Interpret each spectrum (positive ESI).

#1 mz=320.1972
- 107.0599;0.132 [C6H7N2+]
- 109.0772;0.086
- 112.0850;0.043
- 119.0628;0.062
- 122.0718;0.190 [C6H8N3+ (loss of C11H18O3)]
- 136.0865;1.000 [C7H10N3+ (loss of C10H16O3)]
- 137.0719;0.050
- 137.0903;0.038
- 161.0951;0.160 [C11H13O+ (loss of C6H13N3O2)]
- 186.1029;0.038
- 284.1797;0.040
- 302.1870;0.084 [C17H24N3O2+ (loss of H2O)]
- 304.2042;0.042
- 320.1974;0.093 [precursor]
Result: Ion formula probably C17H26N3O3+. Observed at 183 s.

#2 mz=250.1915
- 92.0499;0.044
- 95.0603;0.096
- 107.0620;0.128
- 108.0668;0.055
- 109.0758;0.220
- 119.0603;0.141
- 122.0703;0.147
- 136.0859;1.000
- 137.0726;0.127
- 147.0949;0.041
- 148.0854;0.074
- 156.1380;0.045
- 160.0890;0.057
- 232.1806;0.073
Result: Low-mass fragments fit 119.0603 C7H7N2+, 109.0758 C6H9N2+, 95.0603 C5H7N2+. Observed at 195 s.

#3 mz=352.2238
- 107.0596;0.063 [C6H7N2+]
- 110.0708;0.058 [C5H8N3+]
- 122.0708;0.070 [C6H8N3+]
- 135.0561;0.061
- 136.0865;0.073 [C7H10N3+]
- 137.0717;0.109
- 144.0816;0.061
- 152.0820;1.000 [C7H10N3O+]
- 153.0879;0.080
- 180.0749;0.085
- 198.0881;0.328 [C10H14O4+•]
- 288.2097;0.125
- 289.2091;0.050
- 306.2166;0.128 [C17H28N3O2+ (loss of CH2O2)]
Result: Ion formula probably C18H30N3O4+. Likely class: Carboxylic acids and derivatives. Observed at 251 s.

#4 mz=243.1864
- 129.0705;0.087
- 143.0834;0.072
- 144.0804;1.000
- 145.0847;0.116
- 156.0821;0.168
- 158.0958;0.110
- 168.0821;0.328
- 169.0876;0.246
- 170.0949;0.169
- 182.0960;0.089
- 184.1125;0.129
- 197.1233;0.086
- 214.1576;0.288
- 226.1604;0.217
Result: Mass differences fit NH3 to 226.1604, C3H9N to 184.1125. Low-mass fragments fit 158.0958 C11H12N+, 144.0804 C10H10N+. Observed at 278 s.

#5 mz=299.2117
- 129.0689;0.274 [C10H9+ (loss of C9H18N2O)]
- 130.0616;0.082
- 143.0731;0.083
- 144.0809;0.384 [C10H10N+ (loss of C9H17NO)]
- 155.0709;0.070
- 156.0805;1.000 [C11H10N+ (loss of C8H17NO)]
- 157.0865;0.075
- 158.0961;0.229 [C11H12N+ (loss of C8H15NO)]
- 168.0822;0.215
- 169.0835;0.081
- 171.0921;0.192 [C11H11N2+ (loss of C8H16O)]
- 185.1058;0.127
- 186.0910;0.076 [C12H12NO+ (loss of C7H15N)]
- 252.1753;0.199
Result: Likely formula C19H26N2O ([M+H]+, ion C19H27N2O+). Observed at 319 s.

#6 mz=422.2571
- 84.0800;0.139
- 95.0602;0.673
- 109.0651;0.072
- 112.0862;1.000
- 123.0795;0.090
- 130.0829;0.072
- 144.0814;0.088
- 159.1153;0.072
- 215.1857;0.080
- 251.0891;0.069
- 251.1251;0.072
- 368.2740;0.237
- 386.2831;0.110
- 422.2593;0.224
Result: Low-mass fragments fit 112.0862 C5H10N3+, 109.0651 C7H9O+, 95.0602 C5H7N2+. Observed at 325 s.

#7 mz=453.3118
- 111.0794;0.086 [C7H11O+]
- 121.0628;0.061
- 123.0802;0.063 [C8H11O+]
- 144.0812;1.000 [C10H10N+]
- 158.0971;0.066 [C11H12N+]
- 159.0796;0.072 [C11H11O+]
- 209.0822;0.136 [C14H11NO+•]
- 265.0591;0.054
- 265.1103;0.057
- 267.1232;0.061
- 284.1640;0.210 [C18H22NO2+ (loss of C10H19NO)]
- 322.2367;0.107 [C19H32NO3+ (loss of C9H9N)]
- 451.3328;0.086
Result: Ion formula probably C28H41N2O3+. Observed at 342 s.

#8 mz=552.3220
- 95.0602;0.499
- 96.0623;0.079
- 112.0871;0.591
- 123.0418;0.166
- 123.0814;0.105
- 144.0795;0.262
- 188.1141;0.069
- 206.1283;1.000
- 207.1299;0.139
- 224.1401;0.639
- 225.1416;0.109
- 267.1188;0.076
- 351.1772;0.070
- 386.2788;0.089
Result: Low-mass fragments fit 112.0871 C5H10N3+, 95.0602 C5H7N2+. Observed at 358 s.

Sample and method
Mass spectrometer: maXis
Preparation in this study: Fatty acids chemically coupled to amines; crude mixtures analysed by LC-MS/MS on a Bruker maXis Q-ToF in positive mode, Kinetex polar C18 column, water/acetonitrile with 0.1% formic acid gradient.
Run type: standard
Method: LC-MS/MS positive mode, maXis Q-ToF
Material: synthetic N-acyl amide mixture from C18:3 fatty acid
Project: Synthetic mixtures of acyl amides
Keywords: acyl amides, lipid
